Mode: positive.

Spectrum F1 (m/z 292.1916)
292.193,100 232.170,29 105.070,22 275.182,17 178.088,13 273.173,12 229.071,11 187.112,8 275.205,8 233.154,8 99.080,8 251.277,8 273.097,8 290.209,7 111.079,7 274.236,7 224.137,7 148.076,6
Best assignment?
Tentative composition C17H26NO3+. This scan alone may not settle the call. Elutes at 227 s.

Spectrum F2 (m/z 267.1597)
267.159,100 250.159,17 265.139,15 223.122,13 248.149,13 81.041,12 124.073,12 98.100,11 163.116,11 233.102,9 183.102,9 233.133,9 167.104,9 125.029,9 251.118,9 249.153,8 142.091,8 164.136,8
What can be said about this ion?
Tentative composition C15H23O4+. This scan alone may not settle the call. Elutes at 229 s.

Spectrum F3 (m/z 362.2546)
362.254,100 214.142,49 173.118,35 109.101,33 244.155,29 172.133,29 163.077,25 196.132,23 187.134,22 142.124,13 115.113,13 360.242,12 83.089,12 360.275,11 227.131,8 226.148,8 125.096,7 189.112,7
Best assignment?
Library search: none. Ranked ion formulas (unconfirmed): C18H36NO6+ (72% of fragment height). Fragments with one fitting formula: 142.124 C8H16NO+, 115.113 C7H15O+. Elutes at 230 s.

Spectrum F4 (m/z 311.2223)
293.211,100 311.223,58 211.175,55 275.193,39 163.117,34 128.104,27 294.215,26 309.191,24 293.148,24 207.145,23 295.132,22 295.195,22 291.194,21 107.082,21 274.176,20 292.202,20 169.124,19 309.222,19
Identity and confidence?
Tentative composition C18H31O4+. This scan alone may not settle the call. Much of the strong signal is not assigned to this ion. Elutes at 230 s.

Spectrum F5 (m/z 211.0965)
149.060,100[C9H9O2+ (piece *CCOC(=O)c1ccccc1)] 105.033,36[C7H5O+ benzoyl] 150.065,12 106.036,5 95.090,5 105.064,4 113.059,4[C6H9O2+ loss of C5H6O2]
Best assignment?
Likely 2-(2-Hydroxyethoxy)ethyl benzoate, O=C(OCCOCCO)c1ccccc1 (C11H14O4, [M+H]+). Likely class: Benzene and substituted derivatives. This scan alone may not settle the call. Elutes at 231 s.
Ranked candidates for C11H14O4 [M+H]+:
- 2-(2-Hydroxyethoxy)ethyl benzoate, O=C(OCCOCCO)c1ccccc1 (0.76)
- other (0.24)

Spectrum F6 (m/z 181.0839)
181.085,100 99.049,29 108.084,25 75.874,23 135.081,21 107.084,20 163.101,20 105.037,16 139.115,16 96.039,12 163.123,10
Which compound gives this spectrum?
Ion formula C10H13O3+; adduct and structure open. This scan alone may not settle the call. Elutes at 231 s.

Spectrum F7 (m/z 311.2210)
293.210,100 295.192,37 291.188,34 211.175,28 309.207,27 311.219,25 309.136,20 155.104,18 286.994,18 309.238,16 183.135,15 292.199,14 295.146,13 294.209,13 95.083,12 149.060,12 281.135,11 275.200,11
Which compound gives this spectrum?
Tentative composition C18H31O4+. Elutes at 231 s.

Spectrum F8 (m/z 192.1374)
192.139,100[C12H18NO+ (precursor)] 105.069,38[C8H9+ loss of C4H9NO] 115.106,10 122.094,10 133.100,9[C10H13+ loss of C2H5NO] 175.142,9 175.063,8 93.072,7 83.087,6[C6H11+ loss of C6H7NO] 173.132,5 123.088,4
Annotation?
Tentative composition C12H18NO+. Elutes at 232 s.

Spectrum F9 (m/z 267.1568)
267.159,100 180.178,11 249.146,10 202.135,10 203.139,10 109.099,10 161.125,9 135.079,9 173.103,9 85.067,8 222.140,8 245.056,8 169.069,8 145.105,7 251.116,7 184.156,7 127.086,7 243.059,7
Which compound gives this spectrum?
Tentative composition C15H23O4+. This scan alone may not settle the call. Elutes at 235 s.

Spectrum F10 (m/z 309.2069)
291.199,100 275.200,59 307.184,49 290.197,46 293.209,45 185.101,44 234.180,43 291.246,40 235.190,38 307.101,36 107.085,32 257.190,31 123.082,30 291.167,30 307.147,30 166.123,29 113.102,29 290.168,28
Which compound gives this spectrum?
Tentative composition C18H29O4+. This scan alone may not settle the call. Elutes at 237 s.

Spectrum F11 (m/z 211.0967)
149.059,100[C9H9O2+ (piece *CCOC(=O)c1ccccc1)] 105.035,29[C7H5O+ benzoyl] 193.123,10 150.063,7 195.127,7 175.126,7 99.079,6[C6H11O+ loss of C5H4O3] 108.054,6 193.149,6 125.090,6 133.089,6 176.154,6 127.114,5 159.118,5 173.092,5 121.082,5 137.128,5 164.115,5
What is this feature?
Likely 2-(2-Hydroxyethoxy)ethyl benzoate, O=C(OCCOCCO)c1ccccc1 (C11H14O4, [M+H]+). Likely class: Benzene and substituted derivatives. This scan alone may not settle the call. Elutes at 238 s.
Ranked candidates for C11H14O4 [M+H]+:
- 2-(2-Hydroxyethoxy)ethyl benzoate, O=C(OCCOCCO)c1ccccc1 (0.76)
- other (0.24)

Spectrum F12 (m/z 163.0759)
163.075,100[C10H11O2+ (precursor)] 105.034,35[C7H5O+ loss of C3H6O] 101.093,7 106.034,7 147.114,6 91.057,2
Which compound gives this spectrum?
Tentative composition C10H11O2+. May be an in-source fragment. Elutes at 239 s.

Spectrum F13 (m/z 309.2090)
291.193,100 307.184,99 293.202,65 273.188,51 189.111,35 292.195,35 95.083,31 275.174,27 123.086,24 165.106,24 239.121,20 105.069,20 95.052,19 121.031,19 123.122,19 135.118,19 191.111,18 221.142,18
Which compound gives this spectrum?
Tentative composition C18H29O4+. This scan alone may not settle the call. Much of the strong signal is not assigned to this ion. Elutes at 240 s.

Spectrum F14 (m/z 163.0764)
163.076,100[C10H11O2+ (precursor)] 105.034,43[C7H5O+ loss of C3H6O] 107.073,4 106.042,3 131.047,3 105.064,2 104.987,2
Identity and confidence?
Tentative composition C10H11O2+. May be an in-source fragment. Elutes at 241 s.

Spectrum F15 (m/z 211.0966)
149.060,100[C9H9O2+ (piece *CCOC(=O)c1ccccc1)] 105.038,25 211.095,11[C11H15O4+ (precursor)] 150.066,10 165.085,6 149.016,6 125.095,5[C8H13O+ loss of C3H2O3] 127.114,5 133.107,4 151.103,4
Identity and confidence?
Likely 2-(2-Hydroxyethoxy)ethyl benzoate, O=C(OCCOCCO)c1ccccc1 (C11H14O4, [M+H]+). Likely class: Benzene and substituted derivatives. This scan alone may not settle the call. Elutes at 241 s.
Ranked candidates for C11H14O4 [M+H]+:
- 2-(2-Hydroxyethoxy)ethyl benzoate, O=C(OCCOCCO)c1ccccc1 (0.76)
- other (0.24)

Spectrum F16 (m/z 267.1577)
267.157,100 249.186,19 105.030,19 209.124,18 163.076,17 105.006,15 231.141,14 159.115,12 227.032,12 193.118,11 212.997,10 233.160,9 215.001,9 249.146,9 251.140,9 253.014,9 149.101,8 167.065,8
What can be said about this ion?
Tentative composition C15H23O4+. This scan alone may not settle the call. Elutes at 241 s.

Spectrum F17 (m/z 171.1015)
171.101,100[C9H15O3+ (precursor)] 99.045,22[C5H7O2+ loss of C4H8O] 107.086,18[C8H11+ loss of CH2O2 + H2O] 111.046,17[C6H7O2+ loss of C3H8O] 101.023,14[C4H5O3+ loss of C5H10] 125.099,11 135.065,8 131.102,5 95.091,5 97.099,5 156.061,5 95.054,5 97.012,4 115.040,4[C5H7O3+ loss of C4H8] 149.011,4 93.039,4 108.087,4 105.034,3[C7H5O+ loss of C2H10O2]
Which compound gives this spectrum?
Likely formula C9H14O3 ([M+H]+, ion C9H15O3+). Elutes at 245 s.
Ranked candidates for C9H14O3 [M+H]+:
- 1,4,4-trimethyl-3,8-dioxabicyclo[3.2.1]octan-2-one, CC12CCC(O1)C(C)(C)OC2=O (0.06)
- 5-methyl-3-(2-oxobutyl)-dihydrofuran-2-one, CCC(=O)CC1CC(C)OC1=O (0.05)
- 3-(1-Hydroxy-2-methylproyl)-4-methyl-2(5H)-furanone, CC1=C(C(O)C(C)C)C(=O)OC1 (0.05)
- other (0.84)

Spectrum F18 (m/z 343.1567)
163.076,100[C10H11O2+ loss of C10H12O3] 105.036,12 198.145,6 295.220,6 105.019,6[C3H5O4+] 216.157,6 202.144,5 105.073,5 163.021,5 215.029,5 211.128,5 164.081,5 341.268,5 341.134,4 291.190,4 255.178,4
Identity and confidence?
Tentatively Di(propylene glycol) dibenzoate, CC(COCC(C)OC(=O)c1ccccc1)OC(=O)c1ccccc1 or a related isomer (C20H22O5, [M+H]+). This scan alone may not settle the call. Elutes at 245 s.
Ranked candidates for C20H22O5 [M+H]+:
- Di(propylene glycol) dibenzoate, CC(COCC(C)OC(=O)c1ccccc1)OC(=O)c1ccccc1 (0.39)
- 2-(2-benzoyloxypropoxy)propyl benzoate, CC(COC(=O)c1ccccc1)OCC(C)OC(=O)c1ccccc1 (0.04)
- 3-(3-benzoyloxypropoxy)propyl benzoate, O=C(OCCCOCCCOC(=O)c1ccccc1)c1ccccc1 (0.03)
- other (0.54)

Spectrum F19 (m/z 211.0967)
149.061,100[C9H9O2+ (piece *CCOC(=O)c1ccccc1)] 105.034,32[C7H5O+ benzoyl] 195.143,13 211.098,11[C11H15O4+ (precursor)] 177.128,9 194.162,8 193.117,8 93.072,7[C7H9+ loss of C4H6O4] 165.130,7 149.129,6 106.028,5 159.114,5 194.087,5 113.058,5 142.081,4 135.115,4 150.062,4
Which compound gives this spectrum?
Likely 2-(2-Hydroxyethoxy)ethyl benzoate, O=C(OCCOCCO)c1ccccc1 (C11H14O4, [M+H]+). Elutes at 248 s.
Ranked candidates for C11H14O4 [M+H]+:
- 2-(2-Hydroxyethoxy)ethyl benzoate, O=C(OCCOCCO)c1ccccc1 (0.70)
- other (0.30)

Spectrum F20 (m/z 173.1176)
173.119,100[C9H17O3+ (precursor)] 109.103,50[C8H13+ loss of CH2O2 + H2O] 155.107,40[C9H15O2+ loss of H2O] 156.117,13 126.055,12 137.098,10[C9H13O+ loss of 2 H2O] 120.086,9
Which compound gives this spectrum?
Likely formula C9H16O3 ([M+H]+, ion C9H17O3+). This scan alone may not settle the call. Elutes at 250 s.

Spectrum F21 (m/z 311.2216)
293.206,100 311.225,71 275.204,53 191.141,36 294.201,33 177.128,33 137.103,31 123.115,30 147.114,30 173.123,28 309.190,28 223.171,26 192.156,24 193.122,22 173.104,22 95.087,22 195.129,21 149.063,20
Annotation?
Ion formula C18H31O4+; adduct and structure open. This scan alone may not settle the call. Elutes at 254 s.

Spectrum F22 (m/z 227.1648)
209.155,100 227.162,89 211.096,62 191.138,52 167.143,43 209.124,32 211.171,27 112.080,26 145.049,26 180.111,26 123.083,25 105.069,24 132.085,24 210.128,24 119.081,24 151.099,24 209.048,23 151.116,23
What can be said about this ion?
Tentative composition C13H23O3+. Much of the strong signal is not assigned to this ion. Elutes at 255 s.

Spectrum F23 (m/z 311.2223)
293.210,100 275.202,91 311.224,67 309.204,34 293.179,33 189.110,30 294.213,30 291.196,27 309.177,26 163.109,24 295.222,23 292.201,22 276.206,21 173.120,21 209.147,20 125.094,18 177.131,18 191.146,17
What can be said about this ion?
Tentative composition C18H31O4+. Elutes at 255 s.

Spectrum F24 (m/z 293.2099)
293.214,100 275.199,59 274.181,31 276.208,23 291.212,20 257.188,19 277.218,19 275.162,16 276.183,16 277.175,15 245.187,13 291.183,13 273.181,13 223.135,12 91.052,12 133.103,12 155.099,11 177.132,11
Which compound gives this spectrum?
Tentative composition C18H29O3+. This scan alone may not settle the call. Elutes at 255 s.

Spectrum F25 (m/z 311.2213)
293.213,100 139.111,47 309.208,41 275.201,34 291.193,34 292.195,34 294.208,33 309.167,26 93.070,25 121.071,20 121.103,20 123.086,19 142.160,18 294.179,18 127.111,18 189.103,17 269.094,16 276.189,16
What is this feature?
Tentative composition C18H31O4+. Elutes at 258 s.

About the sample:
Organism: Homo sapiens
Acquired on: maXis
Study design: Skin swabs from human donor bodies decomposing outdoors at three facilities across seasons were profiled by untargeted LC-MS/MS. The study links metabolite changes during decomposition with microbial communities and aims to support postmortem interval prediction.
Clinical group: deceased
Method: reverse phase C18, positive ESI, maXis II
Material: skin swab
Treatment: decomposition of donor body outdoors
Extract: 80% methanol
Data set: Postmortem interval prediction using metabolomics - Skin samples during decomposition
